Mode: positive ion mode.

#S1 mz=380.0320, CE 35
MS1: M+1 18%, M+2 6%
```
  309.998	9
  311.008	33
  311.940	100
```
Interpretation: Reads as inorganic or metal-containing ion. A better scan would help confirm this. Retention time: 604 s.

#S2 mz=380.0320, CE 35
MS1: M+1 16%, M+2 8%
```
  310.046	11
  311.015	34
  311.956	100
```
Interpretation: Reads as inorganic or metal-containing ion. A better scan would help confirm this. Retention time: 619 s.

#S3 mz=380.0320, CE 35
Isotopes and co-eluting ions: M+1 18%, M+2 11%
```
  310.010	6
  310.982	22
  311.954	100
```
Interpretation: Reads as inorganic or metal-containing ion. A better scan would help confirm this. Retention time: 617 s.

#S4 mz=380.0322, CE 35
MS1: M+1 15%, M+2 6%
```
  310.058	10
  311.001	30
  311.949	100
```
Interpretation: Reads as inorganic or metal-containing ion. Retention time: 596 s.

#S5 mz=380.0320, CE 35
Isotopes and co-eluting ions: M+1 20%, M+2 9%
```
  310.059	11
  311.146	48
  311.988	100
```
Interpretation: Reads as inorganic or metal-containing ion. A better scan would help confirm this. Retention time: 598 s.

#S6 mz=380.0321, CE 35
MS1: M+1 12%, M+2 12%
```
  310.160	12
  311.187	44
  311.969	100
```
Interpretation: Reads as inorganic or metal-containing ion. A better scan would help confirm this. Retention time: 615 s.

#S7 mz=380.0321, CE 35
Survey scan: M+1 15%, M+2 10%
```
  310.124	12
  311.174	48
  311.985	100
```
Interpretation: Reads as inorganic or metal-containing ion. A better scan would help confirm this. Retention time: 600 s.

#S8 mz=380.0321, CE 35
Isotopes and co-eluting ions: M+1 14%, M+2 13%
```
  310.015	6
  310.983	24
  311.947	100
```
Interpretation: Reads as inorganic or metal-containing ion. Retention time: 611 s.

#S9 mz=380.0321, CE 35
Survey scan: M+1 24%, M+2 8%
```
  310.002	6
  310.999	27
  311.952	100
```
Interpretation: Reads as inorganic or metal-containing ion. A better scan would help confirm this. Retention time: 608 s.

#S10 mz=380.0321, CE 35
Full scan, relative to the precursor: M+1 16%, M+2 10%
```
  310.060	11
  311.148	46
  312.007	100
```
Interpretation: Reads as inorganic or metal-containing ion. A better scan would help confirm this. Retention time: 613 s.

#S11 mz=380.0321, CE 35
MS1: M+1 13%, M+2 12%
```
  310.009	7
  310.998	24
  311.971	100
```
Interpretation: Reads as inorganic or metal-containing ion. A better scan would help confirm this. Retention time: 609 s.

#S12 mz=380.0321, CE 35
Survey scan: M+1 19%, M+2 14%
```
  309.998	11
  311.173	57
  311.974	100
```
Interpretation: Reads as inorganic or metal-containing ion. A better scan would help confirm this. Retention time: 602 s.

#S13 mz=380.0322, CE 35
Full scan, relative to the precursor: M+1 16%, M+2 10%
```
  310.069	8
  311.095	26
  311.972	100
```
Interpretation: Reads as inorganic or metal-containing ion. A better scan would help confirm this. Retention time: 621 s.

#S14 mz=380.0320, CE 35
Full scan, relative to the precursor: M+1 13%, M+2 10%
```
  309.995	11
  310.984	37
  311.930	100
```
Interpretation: Reads as inorganic or metal-containing ion. A better scan would help confirm this. Retention time: 623 s.

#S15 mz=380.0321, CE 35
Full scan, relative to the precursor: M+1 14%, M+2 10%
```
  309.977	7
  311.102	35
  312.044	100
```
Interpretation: Reads as inorganic or metal-containing ion. A better scan would help confirm this. Retention time: 606 s.

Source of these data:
Study organism: Spinacia oleracea
Acquired on: LTQ-FT (Thermo Fisher Scientific)
Run details: tissue: leaf; treatment: UV cut film; cultivar: Wasesaradaakari
